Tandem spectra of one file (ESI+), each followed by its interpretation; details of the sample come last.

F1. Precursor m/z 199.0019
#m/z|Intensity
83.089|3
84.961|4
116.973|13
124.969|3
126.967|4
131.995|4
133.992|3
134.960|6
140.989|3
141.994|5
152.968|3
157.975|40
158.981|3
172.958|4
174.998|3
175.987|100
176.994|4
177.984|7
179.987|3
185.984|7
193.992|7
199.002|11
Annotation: Reads as inorganic or metal-containing ion. (p = 0.80). It comes off at 13.3 min.

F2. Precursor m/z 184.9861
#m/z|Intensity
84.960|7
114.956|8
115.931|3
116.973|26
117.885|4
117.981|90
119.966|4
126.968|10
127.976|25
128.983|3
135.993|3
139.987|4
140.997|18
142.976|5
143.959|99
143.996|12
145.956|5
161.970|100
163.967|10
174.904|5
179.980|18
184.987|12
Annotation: Reads as inorganic or metal-containing ion. (p = 0.80). It comes off at 13.3 min.

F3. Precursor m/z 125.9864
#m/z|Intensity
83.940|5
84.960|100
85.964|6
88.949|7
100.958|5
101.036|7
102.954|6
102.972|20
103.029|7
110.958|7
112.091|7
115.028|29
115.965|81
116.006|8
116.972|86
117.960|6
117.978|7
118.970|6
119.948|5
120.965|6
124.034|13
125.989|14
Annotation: Reads as inorganic or metal-containing ion. (p = 0.80). It comes off at 13.3 min.

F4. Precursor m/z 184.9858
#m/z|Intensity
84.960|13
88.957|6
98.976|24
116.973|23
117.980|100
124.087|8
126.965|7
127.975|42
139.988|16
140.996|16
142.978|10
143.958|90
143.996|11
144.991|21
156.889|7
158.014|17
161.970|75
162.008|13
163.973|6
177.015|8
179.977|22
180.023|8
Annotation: Reads as inorganic or metal-containing ion. (p = 0.80). It comes off at 13.4 min.

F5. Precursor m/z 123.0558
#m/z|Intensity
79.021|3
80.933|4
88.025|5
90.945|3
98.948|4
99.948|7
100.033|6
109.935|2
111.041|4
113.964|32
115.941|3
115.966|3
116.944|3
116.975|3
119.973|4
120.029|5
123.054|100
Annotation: Best ion formula, uncertain: C6H7N2O+. This scan alone may not settle the call. It comes off at 13.4 min.

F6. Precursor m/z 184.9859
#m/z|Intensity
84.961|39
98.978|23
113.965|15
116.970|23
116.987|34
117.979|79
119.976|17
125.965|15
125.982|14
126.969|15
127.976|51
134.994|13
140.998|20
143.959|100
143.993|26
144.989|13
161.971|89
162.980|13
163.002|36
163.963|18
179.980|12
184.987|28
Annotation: Reads as inorganic or metal-containing ion. This scan alone may not settle the call. (p = 0.78). It comes off at 13.4 min.

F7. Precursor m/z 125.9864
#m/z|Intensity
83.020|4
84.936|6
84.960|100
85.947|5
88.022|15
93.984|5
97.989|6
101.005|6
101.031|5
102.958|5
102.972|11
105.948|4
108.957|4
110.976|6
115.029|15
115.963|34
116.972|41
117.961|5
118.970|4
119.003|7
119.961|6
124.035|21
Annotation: Reads as inorganic or metal-containing ion. (p = 0.80). It comes off at 13.4 min.

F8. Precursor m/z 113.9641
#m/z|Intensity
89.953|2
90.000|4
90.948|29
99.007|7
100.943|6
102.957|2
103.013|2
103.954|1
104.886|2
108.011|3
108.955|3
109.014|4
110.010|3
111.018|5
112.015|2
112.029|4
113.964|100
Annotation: Reads as inorganic or metal-containing ion. (p = 0.80). It comes off at 13.4 min.

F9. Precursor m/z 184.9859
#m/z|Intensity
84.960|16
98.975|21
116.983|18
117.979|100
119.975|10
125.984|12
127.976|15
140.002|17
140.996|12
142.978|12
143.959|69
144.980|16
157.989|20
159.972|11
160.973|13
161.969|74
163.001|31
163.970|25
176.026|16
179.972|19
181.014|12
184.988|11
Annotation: Reads as inorganic or metal-containing ion. This scan alone may not settle the call. (p = 0.78). It comes off at 13.4 min.

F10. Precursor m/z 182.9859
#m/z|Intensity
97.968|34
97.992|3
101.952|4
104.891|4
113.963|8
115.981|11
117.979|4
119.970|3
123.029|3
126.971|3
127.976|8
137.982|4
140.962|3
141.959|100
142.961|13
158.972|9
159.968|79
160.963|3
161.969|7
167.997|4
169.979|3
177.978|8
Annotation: Reads as inorganic or metal-containing ion. (p = 0.80). It comes off at 13.4 min.

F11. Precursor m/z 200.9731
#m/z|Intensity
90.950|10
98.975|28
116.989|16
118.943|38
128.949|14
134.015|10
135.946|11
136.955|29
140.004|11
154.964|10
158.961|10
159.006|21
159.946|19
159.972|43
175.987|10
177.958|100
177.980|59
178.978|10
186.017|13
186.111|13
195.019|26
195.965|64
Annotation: Best ion formula, uncertain: C9H3ClNaO2+. This scan alone may not settle the call. Much of the strong signal is not assigned to this ion. It comes off at 13.4 min.

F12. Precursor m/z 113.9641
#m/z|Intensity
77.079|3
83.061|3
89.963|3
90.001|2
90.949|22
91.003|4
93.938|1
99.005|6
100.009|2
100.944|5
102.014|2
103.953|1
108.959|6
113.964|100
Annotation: Reads as inorganic or metal-containing ion. (p = 0.80). It comes off at 13.5 min.

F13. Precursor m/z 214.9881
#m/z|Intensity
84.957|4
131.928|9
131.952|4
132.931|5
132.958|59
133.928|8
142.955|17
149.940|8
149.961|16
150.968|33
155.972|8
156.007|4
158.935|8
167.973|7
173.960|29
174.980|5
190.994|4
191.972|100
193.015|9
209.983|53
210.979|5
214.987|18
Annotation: Reads as inorganic or metal-containing ion. (p = 0.80). It comes off at 13.5 min.

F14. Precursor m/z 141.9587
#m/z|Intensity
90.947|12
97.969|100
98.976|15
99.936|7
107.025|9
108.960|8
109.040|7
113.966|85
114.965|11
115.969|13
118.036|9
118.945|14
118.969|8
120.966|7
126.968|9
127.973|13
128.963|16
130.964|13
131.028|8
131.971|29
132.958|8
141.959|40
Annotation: Reads as inorganic or metal-containing ion. This scan alone may not settle the call. (p = 0.77). It comes off at 13.5 min.

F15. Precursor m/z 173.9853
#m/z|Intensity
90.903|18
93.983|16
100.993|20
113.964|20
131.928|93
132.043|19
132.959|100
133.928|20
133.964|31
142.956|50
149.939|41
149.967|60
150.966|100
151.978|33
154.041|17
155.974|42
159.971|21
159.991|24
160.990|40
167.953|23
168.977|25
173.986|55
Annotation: Reads as inorganic or metal-containing ion. This scan alone may not settle the call. (p = 0.75). It comes off at 13.5 min.

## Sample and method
MS platform: maXis
Preparation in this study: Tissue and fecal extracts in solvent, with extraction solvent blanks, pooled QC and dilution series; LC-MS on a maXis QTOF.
Run type: pooled QC
Dataset: CalTech murine model autism study
Repository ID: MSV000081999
